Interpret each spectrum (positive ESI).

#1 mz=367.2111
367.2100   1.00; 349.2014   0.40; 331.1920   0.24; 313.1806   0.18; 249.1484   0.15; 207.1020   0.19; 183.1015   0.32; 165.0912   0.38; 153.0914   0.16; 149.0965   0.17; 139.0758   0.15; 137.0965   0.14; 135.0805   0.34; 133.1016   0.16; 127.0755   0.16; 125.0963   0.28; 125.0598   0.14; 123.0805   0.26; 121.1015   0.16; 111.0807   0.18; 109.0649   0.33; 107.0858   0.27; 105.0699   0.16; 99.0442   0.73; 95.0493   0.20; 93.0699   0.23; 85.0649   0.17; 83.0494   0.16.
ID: C20H31O6+; most likely C20H30O6 as [M+H]+. No structure assigned. RT 3.3 min.
Peaks:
  367.2100: C20H31O6+ (precursor)
  349.2014: C20H29O5+
  313.1806: C20H25O3+
  249.1484: C15H21O3+
  207.1020: C12H15O3+
  183.1015: C10H15O3+
  165.0912: C10H13O2+
  153.0914: C9H13O2+
  149.0965: C10H13O+
  139.0758: C8H11O2+
  137.0965: C9H13O+
  135.0805: C9H11O+
  133.1016: C10H13+
  127.0755: C7H11O2+
  125.0963: C8H13O+
  125.0598: C7H9O2+
  123.0805: C8H11O+
  121.1015: C9H13+
  111.0807: C7H11O+
  109.0649: C7H9O+
  107.0858: C8H11+
  105.0699: C8H9+
  99.0442: C5H7O2+
  95.0493: C6H7O+
  93.0699: C7H9+
  85.0649: C5H9O+
  83.0494: C5H7O+

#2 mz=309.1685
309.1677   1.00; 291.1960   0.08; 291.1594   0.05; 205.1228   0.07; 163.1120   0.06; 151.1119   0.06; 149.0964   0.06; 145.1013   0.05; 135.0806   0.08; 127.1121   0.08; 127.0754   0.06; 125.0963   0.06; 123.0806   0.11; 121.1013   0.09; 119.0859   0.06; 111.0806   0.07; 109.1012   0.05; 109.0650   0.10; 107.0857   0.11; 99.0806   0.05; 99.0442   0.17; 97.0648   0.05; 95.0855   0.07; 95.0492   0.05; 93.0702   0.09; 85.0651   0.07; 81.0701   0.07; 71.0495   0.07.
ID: By mass alone: 163.1120 C11H15O+, 151.1119 C10H15O+, 149.0964 C10H13O+, 145.1013 C11H13+, 135.0806 C9H11O+, 127.1121 C8H15O+, 127.0754 C7H11O2+, 125.0963 C8H13O+, 123.0806 C8H11O+, 121.1013 C9H13+, 119.0859 C9H11+, 111.0806 C7H11O+, 109.1012 C8H13+, 109.0650 C7H9O+, 107.0857 C8H11+, 99.0806 C6H11O+, 99.0442 C5H7O2+, 97.0648 C6H9O+, 95.0855 C7H11+, 95.0492 C6H7O+, 93.0702 C7H9+, 85.0651 C5H9O+, 81.0701 C6H9+, 71.0495 C4H7O+. RT 3.3 min.

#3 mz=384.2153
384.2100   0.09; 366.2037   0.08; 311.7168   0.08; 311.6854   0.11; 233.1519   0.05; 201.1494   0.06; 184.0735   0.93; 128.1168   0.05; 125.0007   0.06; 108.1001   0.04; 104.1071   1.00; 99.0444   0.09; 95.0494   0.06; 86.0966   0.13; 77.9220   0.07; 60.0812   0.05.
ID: A weak lead: LPC 8:0, C16H34NO7P, [M+H]+. RT 3.3 min.
Peaks:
  366.2037: C16H33NO6P+
  201.1494: C11H21O3+
  184.0735: C5H15NO4P+
  125.0007: C2H6O4P+
  104.1071: C5H14NO+
  99.0444: C5H7O2+
  95.0494: C6H7O+
  86.0966: C5H12N+
  60.0812: C3H10N+

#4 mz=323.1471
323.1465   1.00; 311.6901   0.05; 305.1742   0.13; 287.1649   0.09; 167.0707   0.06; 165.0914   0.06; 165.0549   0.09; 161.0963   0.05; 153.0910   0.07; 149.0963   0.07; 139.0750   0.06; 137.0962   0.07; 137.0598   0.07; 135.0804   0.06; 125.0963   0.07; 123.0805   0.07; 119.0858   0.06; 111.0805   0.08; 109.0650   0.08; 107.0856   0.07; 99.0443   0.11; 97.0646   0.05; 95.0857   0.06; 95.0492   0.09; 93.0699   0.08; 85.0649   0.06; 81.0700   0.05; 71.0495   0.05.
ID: Best ion formula, uncertain: C15H24NaO6+. Another ion of the same compound would help confirm this. RT 3.3 min.
Peaks:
  323.1465: C15H24NaO6+ (precursor)
  167.0707: C9H11O3+
  165.0914: C10H13O2+
  165.0549: C9H9O3+
  161.0963: C11H13O+
  153.0910: C9H13O2+
  149.0963: C10H13O+
  139.0750: C8H11O2+
  137.0962: C9H13O+
  137.0598: C8H9O2+
  135.0804: C9H11O+
  125.0963: C8H13O+
  123.0805: C8H11O+
  119.0858: C9H11+
  111.0805: C7H11O+
  109.0650: C7H9O+
  107.0856: C8H11+
  99.0443: C5H7O2+
  97.0646: C6H9O+
  95.0857: C7H11+
  95.0492: C6H7O+
  93.0699: C7H9+
  85.0649: C5H9O+
  81.0700: C6H9+
  71.0495: C4H7O+

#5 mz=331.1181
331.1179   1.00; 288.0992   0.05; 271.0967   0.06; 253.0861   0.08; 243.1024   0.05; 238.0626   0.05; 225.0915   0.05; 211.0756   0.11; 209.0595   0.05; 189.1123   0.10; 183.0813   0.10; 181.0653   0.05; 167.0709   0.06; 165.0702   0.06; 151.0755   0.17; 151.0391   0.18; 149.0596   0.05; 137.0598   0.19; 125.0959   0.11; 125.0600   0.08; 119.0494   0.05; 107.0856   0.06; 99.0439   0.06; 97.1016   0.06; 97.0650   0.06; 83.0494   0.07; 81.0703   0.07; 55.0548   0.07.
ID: Best ion formula, uncertain: C18H19O6+. RT 3.3 min.
Peaks:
  331.1179: C18H19O6+ (precursor)
  288.0992: C16H16O5+•
  271.0967: C16H15O4+
  253.0861: C16H13O3+
  243.1024: C15H15O3+
  238.0626: C15H10O3+•
  225.0915: C15H13O2+
  211.0756: C14H11O2+
  209.0595: C14H9O2+
  183.0813: C13H11O+
  181.0653: C13H9O+
  167.0709: C9H11O3+
  165.0702: C13H9+
  151.0755: C9H11O2+
  151.0391: C8H7O3+
  149.0596: C9H9O2+
  137.0598: C8H9O2+
  125.0959: C8H13O+
  125.0600: C7H9O2+
  119.0494: C8H7O+
  107.0856: C8H11+
  99.0439: C5H7O2+
  97.1016: C7H13+
  97.0650: C6H9O+
  83.0494: C5H7O+
  81.0703: C6H9+
  55.0548: C4H7+

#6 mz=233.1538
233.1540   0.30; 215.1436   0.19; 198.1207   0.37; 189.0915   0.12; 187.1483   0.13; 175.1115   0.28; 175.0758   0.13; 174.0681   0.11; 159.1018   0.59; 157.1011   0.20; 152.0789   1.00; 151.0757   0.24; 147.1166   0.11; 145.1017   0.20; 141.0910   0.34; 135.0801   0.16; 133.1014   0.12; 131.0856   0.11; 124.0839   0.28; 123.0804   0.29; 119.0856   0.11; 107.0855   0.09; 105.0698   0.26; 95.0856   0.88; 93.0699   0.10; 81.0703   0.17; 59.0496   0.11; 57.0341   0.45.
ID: Best ion formula, uncertain: C15H21O2+. RT 3.3 min.
Peaks:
  233.1540: C15H21O2+ (precursor)
  215.1436: C15H19O+
  189.0915: C12H13O2+
  187.1483: C14H19+
  175.1115: C12H15O+
  175.0758: C11H11O2+
  157.1011: C12H13+
  151.0757: C9H11O2+
  147.1166: C11H15+
  145.1017: C11H13+
  141.0910: C8H13O2+
  135.0801: C9H11O+
  133.1014: C10H13+
  131.0856: C10H11+
  123.0804: C8H11O+
  119.0856: C9H11+
  107.0855: C8H11+
  105.0698: C8H9+
  95.0856: C7H11+
  93.0699: C7H9+
  81.0703: C6H9+
  59.0496: C3H7O+
  57.0341: C3H5O+

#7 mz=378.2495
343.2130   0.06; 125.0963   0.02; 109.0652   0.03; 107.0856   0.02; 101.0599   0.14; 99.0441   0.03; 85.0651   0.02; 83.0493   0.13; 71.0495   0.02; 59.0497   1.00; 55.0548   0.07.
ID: C18H36NO7+; most likely C18H32O7 as [M+NH4]+. No structure assigned. RT 3.4 min.
Peaks:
  101.0599: C5H9O2+
  83.0493: C5H7O+
  59.0497: C3H7O+
  55.0548: C4H7+

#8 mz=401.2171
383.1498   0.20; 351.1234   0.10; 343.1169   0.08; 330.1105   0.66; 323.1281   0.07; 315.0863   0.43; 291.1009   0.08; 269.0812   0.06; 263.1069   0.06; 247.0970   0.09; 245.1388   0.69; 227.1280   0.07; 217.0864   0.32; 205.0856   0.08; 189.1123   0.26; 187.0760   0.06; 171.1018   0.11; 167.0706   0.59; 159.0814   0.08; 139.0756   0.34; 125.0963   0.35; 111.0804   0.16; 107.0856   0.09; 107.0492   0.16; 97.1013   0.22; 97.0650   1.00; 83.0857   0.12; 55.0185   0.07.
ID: Best ion formula, uncertain: C20H33O8+. This spectrum alone may not be enough to confirm it. RT 3.4 min.
Peaks:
  245.1388: C12H21O5+
  227.1280: C12H19O4+
  217.0864: C13H13O3+
  205.0856: C12H13O3+
  189.1123: C9H17O4+
  187.0760: C12H11O2+
  171.1018: C9H15O3+
  167.0706: C9H11O3+
  159.0814: C11H11O+
  139.0756: C8H11O2+
  125.0963: C8H13O+
  111.0804: C7H11O+
  107.0856: C8H11+
  107.0492: C7H7O+
  97.1013: C7H13+
  97.0650: C6H9O+
  83.0857: C6H11+
  55.0185: C3H3O+

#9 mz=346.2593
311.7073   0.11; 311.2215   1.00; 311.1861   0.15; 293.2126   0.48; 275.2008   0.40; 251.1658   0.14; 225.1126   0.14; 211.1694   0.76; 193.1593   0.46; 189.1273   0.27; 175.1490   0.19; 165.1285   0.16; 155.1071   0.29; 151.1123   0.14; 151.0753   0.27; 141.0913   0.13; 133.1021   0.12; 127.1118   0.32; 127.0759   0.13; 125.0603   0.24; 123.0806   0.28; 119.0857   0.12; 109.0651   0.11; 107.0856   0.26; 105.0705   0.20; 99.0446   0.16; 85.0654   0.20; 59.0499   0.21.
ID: C18H36NO5+; most likely C18H32O5 as [M+NH4]+. No structure assigned. RT 3.4 min.
Peaks:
  311.2215: C18H31O4+
  275.2008: C18H27O2+
  211.1694: C13H23O2+
  189.1273: C13H17O+
  175.1490: C13H19+
  165.1285: C11H17O+
  155.1071: C9H15O2+
  151.1123: C10H15O+
  151.0753: C9H11O2+
  141.0913: C8H13O2+
  133.1021: C10H13+
  127.1118: C8H15O+
  127.0759: C7H11O2+
  125.0603: C7H9O2+
  123.0806: C8H11O+
  119.0857: C9H11+
  109.0651: C7H9O+
  107.0856: C8H11+
  105.0705: C8H9+
  99.0446: C5H7O2+
  85.0654: C5H9O+
  59.0499: C3H7O+

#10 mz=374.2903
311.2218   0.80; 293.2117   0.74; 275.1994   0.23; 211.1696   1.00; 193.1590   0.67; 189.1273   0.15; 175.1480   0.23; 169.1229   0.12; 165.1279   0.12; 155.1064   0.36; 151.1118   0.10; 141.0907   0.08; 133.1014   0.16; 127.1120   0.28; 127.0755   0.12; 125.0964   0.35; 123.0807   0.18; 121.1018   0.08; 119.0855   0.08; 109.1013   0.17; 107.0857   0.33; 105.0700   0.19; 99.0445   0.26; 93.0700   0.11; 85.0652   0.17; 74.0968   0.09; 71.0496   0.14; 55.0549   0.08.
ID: Best ion formula, uncertain: C20H40NO5+. Another ion of the same compound would help confirm this. RT 3.4 min.
Peaks:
  311.2218: C18H31O4+
  293.2117: C18H29O3+
  211.1696: C13H23O2+
  193.1590: C13H21O+
  189.1273: C13H17O+
  175.1480: C13H19+
  169.1229: C10H17O2+
  165.1279: C11H17O+
  155.1064: C9H15O2+
  151.1118: C10H15O+
  141.0907: C8H13O2+
  133.1014: C10H13+
  127.1120: C8H15O+
  127.0755: C7H11O2+
  125.0964: C8H13O+
  123.0807: C8H11O+
  121.1018: C9H13+
  119.0855: C9H11+
  109.1013: C8H13+
  107.0857: C8H11+
  105.0700: C8H9+
  99.0445: C5H7O2+
  93.0700: C7H9+
  85.0652: C5H9O+
  74.0968: C4H12N+
  71.0496: C4H7O+
  55.0549: C4H7+

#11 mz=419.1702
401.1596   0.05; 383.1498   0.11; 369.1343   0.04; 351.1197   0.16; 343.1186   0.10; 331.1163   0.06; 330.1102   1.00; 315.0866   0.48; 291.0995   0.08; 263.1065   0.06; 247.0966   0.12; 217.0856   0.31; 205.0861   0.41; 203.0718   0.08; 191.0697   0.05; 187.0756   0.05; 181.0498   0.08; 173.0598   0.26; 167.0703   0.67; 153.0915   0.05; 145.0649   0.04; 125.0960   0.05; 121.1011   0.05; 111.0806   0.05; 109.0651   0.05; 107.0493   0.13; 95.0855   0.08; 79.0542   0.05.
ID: Tentatively syringaresinol, COc1cc(C2OCC3C(c4cc(OC)c(O)c(OC)c4)OCC23)cc(OC)c1O (C22H26O8, [M+H]+). RT 3.4 min.
Peaks:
  401.1596: C22H25O7+
  383.1498: C22H23O6+
  369.1343: C21H21O6+
  343.1186: C19H19O6+
  330.1102: C18H18O6+•
  315.0866: C17H15O6+
  247.0966: C14H15O4+
  217.0856: C13H13O3+
  205.0861: C12H13O3+
  191.0697: C11H11O3+
  187.0756: C12H11O2+
  181.0498: C9H9O4+
  173.0598: C11H9O2+
  167.0703: C9H11O3+
  153.0915: C9H13O2+
  145.0649: C10H9O+
  125.0960: C8H13O+
  121.1011: C9H13+
  111.0806: C7H11O+
  109.0651: C7H9O+
  107.0493: C7H7O+
  95.0855: C7H11+
  79.0542: C6H7+
Candidates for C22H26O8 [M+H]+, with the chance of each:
  syringaresinol, COc1cc(C2OCC3C(c4cc(OC)c(O)c(OC)c4)OCC23)cc(OC)c1O (0.56)
  not listed (0.44)

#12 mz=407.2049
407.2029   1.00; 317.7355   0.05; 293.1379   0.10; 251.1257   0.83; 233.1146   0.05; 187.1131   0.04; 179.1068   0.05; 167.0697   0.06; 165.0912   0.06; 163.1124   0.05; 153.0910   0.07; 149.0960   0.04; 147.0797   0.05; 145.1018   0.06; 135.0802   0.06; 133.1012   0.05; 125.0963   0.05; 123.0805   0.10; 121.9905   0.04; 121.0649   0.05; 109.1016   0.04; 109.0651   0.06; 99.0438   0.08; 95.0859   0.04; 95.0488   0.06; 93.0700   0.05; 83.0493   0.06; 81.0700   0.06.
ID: Best ion formula, uncertain: C20H32NaO7+. A better scan would help confirm this. RT 3.4 min.
Peaks:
  407.2029: C20H32NaO7+ (precursor)
  293.1379: C16H21O5+
  251.1257: C12H20NaO4+
  233.1146: C12H18NaO3+
  179.1068: C11H15O2+
  167.0697: C9H11O3+
  165.0912: C10H13O2+
  163.1124: C11H15O+
  153.0910: C9H13O2+
  149.0960: C10H13O+
  147.0797: C10H11O+
  145.1018: C11H13+
  135.0802: C9H11O+
  133.1012: C10H13+
  125.0963: C8H13O+
  123.0805: C8H11O+
  121.0649: C8H9O+
  109.1016: C8H13+
  109.0651: C7H9O+
  99.0438: C5H7O2+
  95.0859: C7H11+
  95.0488: C6H7O+
  93.0700: C7H9+
  83.0493: C5H7O+
  81.0700: C6H9+

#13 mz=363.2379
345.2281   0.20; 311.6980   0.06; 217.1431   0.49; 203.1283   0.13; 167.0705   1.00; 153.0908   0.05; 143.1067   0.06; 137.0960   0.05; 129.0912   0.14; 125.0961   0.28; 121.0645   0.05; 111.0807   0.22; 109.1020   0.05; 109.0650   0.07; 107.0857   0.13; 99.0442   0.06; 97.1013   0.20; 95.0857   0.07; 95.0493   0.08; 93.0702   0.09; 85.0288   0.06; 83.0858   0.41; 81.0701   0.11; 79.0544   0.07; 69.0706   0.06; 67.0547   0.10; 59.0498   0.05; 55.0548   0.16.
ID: Best ion formula, uncertain: C18H35O7+. RT 3.5 min.
Peaks:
  345.2281: C18H33O6+
  217.1431: C11H21O4+
  203.1283: C10H19O4+
  167.0705: C9H11O3+
  153.0908: C9H13O2+
  143.1067: C8H15O2+
  137.0960: C9H13O+
  129.0912: C7H13O2+
  125.0961: C8H13O+
  121.0645: C8H9O+
  111.0807: C7H11O+
  109.1020: C8H13+
  109.0650: C7H9O+
  107.0857: C8H11+
  99.0442: C5H7O2+
  97.1013: C7H13+
  95.0857: C7H11+
  95.0493: C6H7O+
  93.0702: C7H9+
  85.0288: C4H5O2+
  83.0858: C6H11+
  81.0701: C6H9+
  79.0544: C6H7+
  69.0706: C5H9+
  67.0547: C5H7+
  59.0498: C3H7O+
  55.0548: C4H7+

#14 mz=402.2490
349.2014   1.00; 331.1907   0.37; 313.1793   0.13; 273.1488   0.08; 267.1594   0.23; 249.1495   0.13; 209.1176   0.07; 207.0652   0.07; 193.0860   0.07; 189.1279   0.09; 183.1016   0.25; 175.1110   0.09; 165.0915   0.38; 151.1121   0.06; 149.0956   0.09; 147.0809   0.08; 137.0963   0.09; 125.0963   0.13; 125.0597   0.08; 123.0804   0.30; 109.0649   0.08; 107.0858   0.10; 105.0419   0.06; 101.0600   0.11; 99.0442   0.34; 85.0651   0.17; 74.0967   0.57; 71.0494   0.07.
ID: Best ion formula, uncertain: C20H36NO7+. A better scan would help confirm this. RT 3.5 min.
Peaks:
  349.2014: C20H29O5+
  331.1907: C20H27O4+
  313.1793: C20H25O3+
  273.1488: C17H21O3+
  267.1594: C15H23O4+
  209.1176: C12H17O3+
  207.0652: C11H11O4+
  193.0860: C11H13O3+
  189.1279: C13H17O+
  183.1016: C10H15O3+
  175.1110: C12H15O+
  165.0915: C10H13O2+
  151.1121: C10H15O+
  149.0956: C10H13O+
  147.0809: C10H11O+
  137.0963: C9H13O+
  125.0963: C8H13O+
  125.0597: C7H9O2+
  123.0804: C8H11O+
  109.0649: C7H9O+
  107.0858: C8H11+
  101.0600: C5H9O2+
  99.0442: C5H7O2+
  85.0651: C5H9O+
  71.0494: C4H7O+

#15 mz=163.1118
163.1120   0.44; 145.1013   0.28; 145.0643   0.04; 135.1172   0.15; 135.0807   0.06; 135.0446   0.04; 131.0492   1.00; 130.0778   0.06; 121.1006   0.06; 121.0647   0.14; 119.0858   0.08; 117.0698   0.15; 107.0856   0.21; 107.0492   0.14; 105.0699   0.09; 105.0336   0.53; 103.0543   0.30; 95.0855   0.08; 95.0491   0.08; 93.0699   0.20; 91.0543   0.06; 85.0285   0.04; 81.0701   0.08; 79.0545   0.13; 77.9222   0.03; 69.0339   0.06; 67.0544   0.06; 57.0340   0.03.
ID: Ion formula C11H15O+; adduct and structure open. RT 3.5 min.
Peaks:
  163.1120: C11H15O+ (precursor)
  145.1013: C11H13+
  135.1172: C10H15+
  135.0807: C9H11O+
  121.1006: C9H13+
  121.0647: C8H9O+
  119.0858: C9H11+
  117.0698: C9H9+
  107.0856: C8H11+
  107.0492: C7H7O+
  105.0699: C8H9+
  105.0336: C7H5O+
  103.0543: C8H7+
  95.0855: C7H11+
  95.0491: C6H7O+
  93.0699: C7H9+
  91.0543: C7H7+
  81.0701: C6H9+
  79.0545: C6H7+
  69.0339: C4H5O+
  67.0544: C5H7+
Candidates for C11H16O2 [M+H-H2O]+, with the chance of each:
  Dihydroactinidiolide, CC1(C)CCCC2(C)OC(=O)C=C12 (0.04)
  3-hydroxy-3,7-dimethyl-2,3a,4,7a-tetrahydro-1H-inden-5-one, CC1=CC(=O)CC2C1CCC2(C)O (0.04)
  CCC(O)C=CC=CC=CC(C)=O (in silico) (0.03)
  not listed (0.89)

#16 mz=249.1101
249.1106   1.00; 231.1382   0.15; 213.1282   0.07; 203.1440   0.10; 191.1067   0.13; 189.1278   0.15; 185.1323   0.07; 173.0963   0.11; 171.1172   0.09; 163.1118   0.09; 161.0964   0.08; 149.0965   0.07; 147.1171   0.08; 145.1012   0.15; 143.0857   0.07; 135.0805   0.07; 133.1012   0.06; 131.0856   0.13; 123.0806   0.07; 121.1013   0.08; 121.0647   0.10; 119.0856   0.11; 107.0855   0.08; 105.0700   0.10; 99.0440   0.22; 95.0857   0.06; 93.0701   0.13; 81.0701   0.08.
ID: C12H18NaO4+; most likely C12H18O4 as [M+Na]+. No structure assigned. RT 3.5 min.
Peaks:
  249.1106: C12H18NaO4+ (precursor)
  191.1067: C12H15O2+
  173.0963: C12H13O+
  163.1118: C11H15O+
  161.0964: C11H13O+
  149.0965: C10H13O+
  147.1171: C11H15+
  145.1012: C11H13+
  143.0857: C11H11+
  135.0805: C9H11O+
  133.1012: C10H13+
  131.0856: C10H11+
  123.0806: C8H11O+
  121.1013: C9H13+
  121.0647: C8H9O+
  119.0856: C9H11+
  107.0855: C8H11+
  105.0700: C8H9+
  99.0440: C5H7O2+
  95.0857: C7H11+
  93.0701: C7H9+
  81.0701: C6H9+

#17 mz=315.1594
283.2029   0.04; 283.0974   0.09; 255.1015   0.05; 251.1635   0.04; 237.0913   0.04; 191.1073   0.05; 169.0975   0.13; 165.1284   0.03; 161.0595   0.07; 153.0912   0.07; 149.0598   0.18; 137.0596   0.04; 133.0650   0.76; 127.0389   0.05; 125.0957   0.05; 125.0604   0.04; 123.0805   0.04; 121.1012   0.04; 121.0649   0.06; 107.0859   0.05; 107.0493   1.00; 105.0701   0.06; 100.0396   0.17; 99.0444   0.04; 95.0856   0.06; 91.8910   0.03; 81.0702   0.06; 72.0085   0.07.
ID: Tentatively Platyphyllonol, O=C(CCc1ccc(O)cc1)CC(O)CCc1ccc(O)cc1 or a related isomer (C19H22O4, [M+H]+). RT 3.5 min.
Peaks:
  255.1015: C16H15O3+
  237.0913: C16H13O2+
  191.1073: C12H15O2+
  161.0595: C10H9O2+
  153.0912: C9H13O2+
  149.0598: C9H9O2+
  137.0596: C8H9O2+
  133.0650: C9H9O+
  127.0389: C6H7O3+
  125.0957: C8H13O+
  125.0604: C7H9O2+
  121.1012: C9H13+
  121.0649: C8H9O+
  107.0859: C8H11+
  107.0493: C7H7O+
  105.0701: C8H9+
  95.0856: C7H11+
  81.0702: C6H9+
Candidates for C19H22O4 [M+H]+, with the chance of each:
  Platyphyllonol, O=C(CCc1ccc(O)cc1)CC(O)CCc1ccc(O)cc1 (0.15)
  not listed (0.85)

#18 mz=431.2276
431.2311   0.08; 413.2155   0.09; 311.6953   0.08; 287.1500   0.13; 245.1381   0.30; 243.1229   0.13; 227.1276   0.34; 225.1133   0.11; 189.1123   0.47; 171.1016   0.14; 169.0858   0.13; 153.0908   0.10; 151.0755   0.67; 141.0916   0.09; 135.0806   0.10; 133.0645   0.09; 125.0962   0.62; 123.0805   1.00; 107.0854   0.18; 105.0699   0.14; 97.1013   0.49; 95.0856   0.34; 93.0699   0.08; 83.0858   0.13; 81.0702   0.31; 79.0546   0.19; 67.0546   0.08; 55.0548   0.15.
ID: Best ion formula, uncertain: C21H35O9+. RT 3.5 min.
Peaks:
  431.2311: C21H35O9+ (precursor)
  287.1500: C14H23O6+
  245.1381: C12H21O5+
  243.1229: C12H19O5+
  227.1276: C12H19O4+
  225.1133: C12H17O4+
  189.1123: C9H17O4+
  171.1016: C9H15O3+
  169.0858: C9H13O3+
  153.0908: C9H13O2+
  151.0755: C9H11O2+
  141.0916: C8H13O2+
  135.0806: C9H11O+
  133.0645: C9H9O+
  125.0962: C8H13O+
  123.0805: C8H11O+
  107.0854: C8H11+
  105.0699: C8H9+
  97.1013: C7H13+
  95.0856: C7H11+
  93.0699: C7H9+
  83.0858: C6H11+
  81.0702: C6H9+
  79.0546: C6H7+
  67.0546: C5H7+
  55.0548: C4H7+

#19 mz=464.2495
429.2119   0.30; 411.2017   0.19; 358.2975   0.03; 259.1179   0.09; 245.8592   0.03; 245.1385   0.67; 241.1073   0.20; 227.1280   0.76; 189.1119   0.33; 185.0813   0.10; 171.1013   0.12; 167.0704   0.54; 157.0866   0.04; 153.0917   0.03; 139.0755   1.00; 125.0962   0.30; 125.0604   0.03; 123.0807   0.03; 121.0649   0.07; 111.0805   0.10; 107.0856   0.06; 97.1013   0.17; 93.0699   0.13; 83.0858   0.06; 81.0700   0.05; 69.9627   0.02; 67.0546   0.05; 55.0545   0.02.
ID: Best ion formula, uncertain: C21H38NO10+. RT 3.5 min.
Peaks:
  429.2119: C21H33O9+
  411.2017: C21H31O8+
  259.1179: C12H19O6+
  245.1385: C12H21O5+
  241.1073: C12H17O5+
  227.1280: C12H19O4+
  189.1119: C9H17O4+
  185.0813: C9H13O4+
  171.1013: C9H15O3+
  167.0704: C9H11O3+
  157.0866: C8H13O3+
  139.0755: C8H11O2+
  125.0962: C8H13O+
  121.0649: C8H9O+
  111.0805: C7H11O+
  107.0856: C8H11+
  97.1013: C7H13+
  93.0699: C7H9+
  83.0858: C6H11+
  81.0700: C6H9+
  67.0546: C5H7+

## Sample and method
Sample origin: Homo sapiens
Acquired on: Q Exactive
Study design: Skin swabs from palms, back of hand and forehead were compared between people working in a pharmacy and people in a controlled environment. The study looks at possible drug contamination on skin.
Material: skin swab
Dataset: Pharm vs Control Skin study
Keywords: Skin, Metabolomics, Drugs
